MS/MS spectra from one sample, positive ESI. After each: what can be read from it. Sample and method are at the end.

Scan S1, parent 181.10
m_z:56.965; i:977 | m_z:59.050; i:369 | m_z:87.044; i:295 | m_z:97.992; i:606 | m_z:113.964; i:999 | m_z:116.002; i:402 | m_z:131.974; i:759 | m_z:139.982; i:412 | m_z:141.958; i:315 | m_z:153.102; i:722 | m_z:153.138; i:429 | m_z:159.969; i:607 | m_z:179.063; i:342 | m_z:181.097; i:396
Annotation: Low-mass fragments fit 59.050 C3H7O+. RT 8.8 min.

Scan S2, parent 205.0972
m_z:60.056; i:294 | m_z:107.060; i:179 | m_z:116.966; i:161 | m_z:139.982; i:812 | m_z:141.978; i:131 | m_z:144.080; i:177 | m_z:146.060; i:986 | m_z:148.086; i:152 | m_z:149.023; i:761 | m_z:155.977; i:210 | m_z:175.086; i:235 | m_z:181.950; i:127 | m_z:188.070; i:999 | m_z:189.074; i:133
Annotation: Low-mass fragments fit 107.060 C6H7N2+. RT 8.7 min.

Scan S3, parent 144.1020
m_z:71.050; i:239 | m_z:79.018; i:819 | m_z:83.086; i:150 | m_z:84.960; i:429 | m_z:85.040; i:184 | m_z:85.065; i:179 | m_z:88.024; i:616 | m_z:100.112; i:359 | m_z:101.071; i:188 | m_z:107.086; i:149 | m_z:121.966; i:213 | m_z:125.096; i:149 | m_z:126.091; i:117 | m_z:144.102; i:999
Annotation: Low-mass fragments fit 126.091 C7H12NO+, 101.071 C4H9N2O+, 100.112 C6H14N+, 85.065 C5H9O+, 85.040 C3H5N2O+, 83.086 C6H11+, 71.050 C4H7O+. RT 8.7 min.

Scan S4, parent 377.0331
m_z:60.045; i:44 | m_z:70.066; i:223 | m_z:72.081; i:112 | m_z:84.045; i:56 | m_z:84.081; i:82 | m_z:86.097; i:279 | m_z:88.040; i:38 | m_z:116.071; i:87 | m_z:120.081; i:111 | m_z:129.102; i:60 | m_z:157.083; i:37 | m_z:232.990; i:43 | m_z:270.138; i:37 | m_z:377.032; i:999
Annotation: Low-mass fragments fit 120.081 C8H10N+, 116.071 C5H10NO2+, 88.040 C3H6NO2+, 86.097 C5H12N+, 84.081 C5H10N+, 84.045 C4H6NO+, 72.081 C4H10N+, 70.066 C4H8N+. Possible markers: 120.081 (phenylalanine immonium), 86.097 (leucine or isoleucine immonium), 84.081 (lysine or pipecolate immonium). RT 8.7 min.

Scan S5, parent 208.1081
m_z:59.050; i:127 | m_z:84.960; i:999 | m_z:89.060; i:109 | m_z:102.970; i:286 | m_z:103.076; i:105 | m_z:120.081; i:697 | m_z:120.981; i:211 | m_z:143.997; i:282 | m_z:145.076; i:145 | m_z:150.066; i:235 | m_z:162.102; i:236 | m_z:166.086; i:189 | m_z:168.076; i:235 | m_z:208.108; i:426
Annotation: Low-mass fragments fit 120.081 C8H10N+. Possible markers: 120.081 (phenylalanine immonium). RT 8.8 min.

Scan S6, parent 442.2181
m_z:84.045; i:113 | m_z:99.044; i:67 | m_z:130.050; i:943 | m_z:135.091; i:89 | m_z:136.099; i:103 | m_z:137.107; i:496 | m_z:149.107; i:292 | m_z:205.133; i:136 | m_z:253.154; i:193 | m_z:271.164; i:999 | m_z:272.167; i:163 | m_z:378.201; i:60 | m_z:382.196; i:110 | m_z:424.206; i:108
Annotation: Low-mass fragments fit 130.050 C5H8NO3+, 99.044 C5H7O2+, 84.045 C4H6NO+. RT 8.9 min.

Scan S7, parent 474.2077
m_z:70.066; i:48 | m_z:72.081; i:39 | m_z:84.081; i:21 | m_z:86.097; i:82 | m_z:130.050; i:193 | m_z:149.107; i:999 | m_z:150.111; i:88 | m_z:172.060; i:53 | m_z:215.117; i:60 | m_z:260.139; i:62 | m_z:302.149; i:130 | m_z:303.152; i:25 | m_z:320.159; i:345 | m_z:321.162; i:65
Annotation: Low-mass fragments fit 130.050 C5H8NO3+, 86.097 C5H12N+. RT 8.9 min.

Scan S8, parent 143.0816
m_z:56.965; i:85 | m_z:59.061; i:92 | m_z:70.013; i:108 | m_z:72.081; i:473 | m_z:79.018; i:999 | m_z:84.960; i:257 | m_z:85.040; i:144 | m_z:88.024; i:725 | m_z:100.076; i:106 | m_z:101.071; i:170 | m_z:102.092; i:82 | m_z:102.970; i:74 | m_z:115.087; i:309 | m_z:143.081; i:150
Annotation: Low-mass fragments fit 115.087 C5H11N2O+, 101.071 C4H9N2O+, 100.076 C5H10NO+, 85.040 C3H5N2O+, 72.081 C4H10N+, 59.061 C2H7N2+. RT 8.8 min.

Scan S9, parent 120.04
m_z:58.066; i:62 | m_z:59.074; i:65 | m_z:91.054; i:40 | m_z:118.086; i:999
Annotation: Not annotated. RT 8.9 min.

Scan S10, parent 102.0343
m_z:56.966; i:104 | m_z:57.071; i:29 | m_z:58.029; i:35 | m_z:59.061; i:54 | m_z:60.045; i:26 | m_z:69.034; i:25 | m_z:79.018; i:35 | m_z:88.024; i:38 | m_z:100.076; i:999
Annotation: No annotation. RT 8.7 min.

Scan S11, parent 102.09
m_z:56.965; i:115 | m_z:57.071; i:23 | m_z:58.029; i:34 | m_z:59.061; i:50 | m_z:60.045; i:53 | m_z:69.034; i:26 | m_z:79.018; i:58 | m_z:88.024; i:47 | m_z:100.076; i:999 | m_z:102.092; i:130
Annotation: Low-mass fragments fit 100.076 C5H10NO+, 60.045 C2H6NO+, 59.061 C2H7N2+. RT 8.8 min.

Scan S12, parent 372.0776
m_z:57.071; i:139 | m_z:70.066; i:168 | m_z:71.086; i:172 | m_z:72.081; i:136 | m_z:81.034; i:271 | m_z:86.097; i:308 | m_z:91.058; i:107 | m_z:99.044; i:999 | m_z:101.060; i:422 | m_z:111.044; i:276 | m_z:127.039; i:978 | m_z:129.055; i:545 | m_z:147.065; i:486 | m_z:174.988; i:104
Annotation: Low-mass fragments fit 129.055 C6H9O3+, 127.039 C6H7O3+, 111.044 C6H7O2+, 101.060 C5H9O2+, 99.044 C5H7O2+, 86.097 C5H12N+, 81.034 C5H5O+, 71.086 C5H11+. Possible markers: 86.097 (leucine or isoleucine immonium). RT 8.7 min.

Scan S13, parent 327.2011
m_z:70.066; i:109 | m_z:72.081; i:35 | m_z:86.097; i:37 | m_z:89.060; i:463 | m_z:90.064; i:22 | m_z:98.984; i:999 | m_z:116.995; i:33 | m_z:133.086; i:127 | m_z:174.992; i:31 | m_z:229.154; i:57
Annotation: Low-mass fragments fit 133.086 C6H13O3+, 89.060 C4H9O2+, 70.066 C4H8N+. Possible markers: 89.060 (polyethylene glycol unit). RT 8.9 min.

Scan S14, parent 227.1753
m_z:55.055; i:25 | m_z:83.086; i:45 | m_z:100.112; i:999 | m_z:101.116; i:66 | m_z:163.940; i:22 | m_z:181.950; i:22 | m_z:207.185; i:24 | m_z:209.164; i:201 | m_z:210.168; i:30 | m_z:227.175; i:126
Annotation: Low-mass fragments fit 100.112 C6H14N+. RT 9.0 min.

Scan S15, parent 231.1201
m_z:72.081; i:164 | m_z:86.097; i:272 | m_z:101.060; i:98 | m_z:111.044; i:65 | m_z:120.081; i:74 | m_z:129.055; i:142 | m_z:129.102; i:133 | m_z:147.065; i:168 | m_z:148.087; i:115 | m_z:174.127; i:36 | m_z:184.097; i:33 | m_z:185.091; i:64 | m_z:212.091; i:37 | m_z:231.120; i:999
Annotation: Low-mass fragments fit 129.102 C6H13N2O+, 120.081 C8H10N+, 86.097 C5H12N+. Possible markers: 120.081 (phenylalanine immonium), 86.097 (leucine or isoleucine immonium). RT 8.9 min.

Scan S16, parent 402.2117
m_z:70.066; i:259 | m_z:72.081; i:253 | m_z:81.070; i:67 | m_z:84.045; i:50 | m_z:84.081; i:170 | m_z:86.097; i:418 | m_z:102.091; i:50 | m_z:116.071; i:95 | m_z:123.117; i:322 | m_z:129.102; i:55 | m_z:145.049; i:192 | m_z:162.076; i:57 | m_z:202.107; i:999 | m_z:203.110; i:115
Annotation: Low-mass fragments fit 129.102 C6H13N2O+, 123.117 C9H15+, 116.071 C5H10NO2+, 86.097 C5H12N+, 84.081 C5H10N+, 81.070 C6H9+, 72.081 C4H10N+, 70.066 C4H8N+. Possible markers: 86.097 (leucine or isoleucine immonium), 84.081 (lysine or pipecolate immonium), 70.066 (proline immonium). RT 8.8 min.

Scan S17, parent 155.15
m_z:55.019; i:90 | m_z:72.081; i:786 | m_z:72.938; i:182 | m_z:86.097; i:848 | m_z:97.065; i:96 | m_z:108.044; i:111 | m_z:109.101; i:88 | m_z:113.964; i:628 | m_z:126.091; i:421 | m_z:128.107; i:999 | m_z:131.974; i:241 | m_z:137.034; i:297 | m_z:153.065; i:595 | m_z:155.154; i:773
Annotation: Unassigned. RT 8.8 min.

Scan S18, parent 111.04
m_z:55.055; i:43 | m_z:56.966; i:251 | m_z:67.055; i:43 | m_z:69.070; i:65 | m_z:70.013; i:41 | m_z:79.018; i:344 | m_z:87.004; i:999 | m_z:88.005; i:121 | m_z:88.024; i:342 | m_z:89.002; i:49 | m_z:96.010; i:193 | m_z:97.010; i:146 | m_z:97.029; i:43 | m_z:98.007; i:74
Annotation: No confident match or formula. RT 8.9 min.

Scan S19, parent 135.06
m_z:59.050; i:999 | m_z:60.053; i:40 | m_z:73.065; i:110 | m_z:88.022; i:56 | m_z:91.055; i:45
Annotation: Low-mass fragments fit 73.065 C4H9O+, 59.050 C3H7O+. RT 8.7 min.

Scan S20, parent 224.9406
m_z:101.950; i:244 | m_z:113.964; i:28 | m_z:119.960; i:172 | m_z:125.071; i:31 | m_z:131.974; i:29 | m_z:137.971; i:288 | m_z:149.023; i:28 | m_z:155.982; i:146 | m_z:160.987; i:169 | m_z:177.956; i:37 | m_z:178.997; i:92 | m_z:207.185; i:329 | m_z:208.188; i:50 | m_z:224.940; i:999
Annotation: Unknown. RT 8.8 min.

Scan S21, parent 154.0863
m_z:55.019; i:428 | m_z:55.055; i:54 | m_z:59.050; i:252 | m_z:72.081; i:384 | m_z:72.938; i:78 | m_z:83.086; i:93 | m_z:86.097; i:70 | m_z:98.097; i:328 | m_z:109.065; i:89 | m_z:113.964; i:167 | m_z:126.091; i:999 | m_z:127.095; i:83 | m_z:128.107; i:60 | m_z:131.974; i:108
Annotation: Low-mass fragments fit 126.091 C7H12NO+, 109.065 C7H9O+, 98.097 C6H12N+, 86.097 C5H12N+, 83.086 C6H11+, 72.081 C4H10N+, 59.050 C3H7O+. RT 8.9 min.

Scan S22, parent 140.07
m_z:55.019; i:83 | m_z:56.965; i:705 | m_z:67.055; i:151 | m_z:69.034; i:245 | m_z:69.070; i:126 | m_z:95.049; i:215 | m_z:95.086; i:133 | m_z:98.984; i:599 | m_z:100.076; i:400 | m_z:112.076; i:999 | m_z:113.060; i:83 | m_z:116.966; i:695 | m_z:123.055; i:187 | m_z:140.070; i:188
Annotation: Low-mass fragments fit 113.060 C6H9O2+, 112.076 C6H10NO+, 100.076 C5H10NO+, 95.049 C6H7O+, 69.070 C5H9+, 69.034 C4H5O+, 67.055 C5H7+. RT 8.8 min.

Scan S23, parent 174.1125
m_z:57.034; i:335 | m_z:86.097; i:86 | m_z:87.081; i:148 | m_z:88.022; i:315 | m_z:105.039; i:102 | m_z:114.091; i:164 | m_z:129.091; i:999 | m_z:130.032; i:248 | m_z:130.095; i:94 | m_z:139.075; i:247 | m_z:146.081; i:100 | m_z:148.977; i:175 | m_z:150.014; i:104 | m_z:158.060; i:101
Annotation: Low-mass fragments fit 129.091 C7H13O2+, 114.091 C6H12NO+, 87.081 C5H11O+, 86.097 C5H12N+. RT 8.8 min.

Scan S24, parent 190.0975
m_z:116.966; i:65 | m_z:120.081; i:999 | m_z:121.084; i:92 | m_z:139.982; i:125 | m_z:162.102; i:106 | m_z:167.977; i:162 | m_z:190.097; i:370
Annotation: Low-mass fragments fit 120.081 C8H10N+. Possible markers: 120.081 (phenylalanine immonium). RT 8.9 min.

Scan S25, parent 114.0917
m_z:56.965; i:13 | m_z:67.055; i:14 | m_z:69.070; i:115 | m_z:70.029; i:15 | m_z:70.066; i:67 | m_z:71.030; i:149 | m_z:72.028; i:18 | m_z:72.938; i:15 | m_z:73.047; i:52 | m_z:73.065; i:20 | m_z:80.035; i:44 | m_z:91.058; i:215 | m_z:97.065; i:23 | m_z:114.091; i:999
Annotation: Low-mass fragments fit 97.065 C6H9O+, 73.065 C4H9O+, 70.066 C4H8N+, 70.029 C3H4NO+, 69.070 C5H9+, 67.055 C5H7+. Possible markers: 70.066 (proline immonium). RT 8.9 min.

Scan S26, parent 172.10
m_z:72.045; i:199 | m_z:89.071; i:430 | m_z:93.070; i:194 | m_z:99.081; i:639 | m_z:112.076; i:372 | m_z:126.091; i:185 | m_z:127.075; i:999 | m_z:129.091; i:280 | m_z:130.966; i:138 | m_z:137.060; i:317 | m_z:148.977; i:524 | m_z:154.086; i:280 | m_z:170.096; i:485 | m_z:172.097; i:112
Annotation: Unknown. RT 8.9 min.

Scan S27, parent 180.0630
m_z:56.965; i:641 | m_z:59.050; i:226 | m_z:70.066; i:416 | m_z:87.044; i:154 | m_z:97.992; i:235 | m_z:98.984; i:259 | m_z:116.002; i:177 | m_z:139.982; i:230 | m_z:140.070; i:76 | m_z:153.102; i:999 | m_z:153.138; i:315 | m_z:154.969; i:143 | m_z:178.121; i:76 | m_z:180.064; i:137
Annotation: Low-mass fragments fit 87.044 C4H7O2+, 70.066 C4H8N+, 59.050 C3H7O+. Possible markers: 70.066 (proline immonium). RT 8.8 min.

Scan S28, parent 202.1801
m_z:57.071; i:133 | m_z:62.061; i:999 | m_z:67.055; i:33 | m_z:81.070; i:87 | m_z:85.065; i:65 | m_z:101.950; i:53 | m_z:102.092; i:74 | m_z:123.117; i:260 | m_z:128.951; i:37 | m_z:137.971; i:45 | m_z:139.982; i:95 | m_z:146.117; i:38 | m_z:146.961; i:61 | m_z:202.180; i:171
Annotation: Low-mass fragments fit 102.092 C5H12NO+, 85.065 C5H9O+, 62.061 C2H8NO+. RT 8.9 min.

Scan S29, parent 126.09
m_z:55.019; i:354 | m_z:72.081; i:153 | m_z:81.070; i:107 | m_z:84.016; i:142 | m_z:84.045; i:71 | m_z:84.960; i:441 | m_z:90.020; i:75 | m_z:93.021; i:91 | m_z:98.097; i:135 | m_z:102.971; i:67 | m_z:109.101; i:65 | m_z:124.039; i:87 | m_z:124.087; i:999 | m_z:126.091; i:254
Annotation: Low-mass fragments fit 98.097 C6H12N+, 84.045 C4H6NO+, 81.070 C6H9+, 72.081 C4H10N+. RT 8.9 min.

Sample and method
Species: Nostoc punctiforme
Instrument: Q Exactive
Preparation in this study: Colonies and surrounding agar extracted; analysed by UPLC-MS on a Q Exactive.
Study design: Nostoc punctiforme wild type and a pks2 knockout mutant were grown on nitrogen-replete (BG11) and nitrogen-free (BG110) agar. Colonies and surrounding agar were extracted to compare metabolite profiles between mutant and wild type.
Strain: ATCC 29133 (PCC 73102)
Medium: BG11 agar (with nitrogen)
Extract: colony and surrounding agar
Genotype: pks2 knockout
Data set: Nostoc punctiforme ATCC 29133
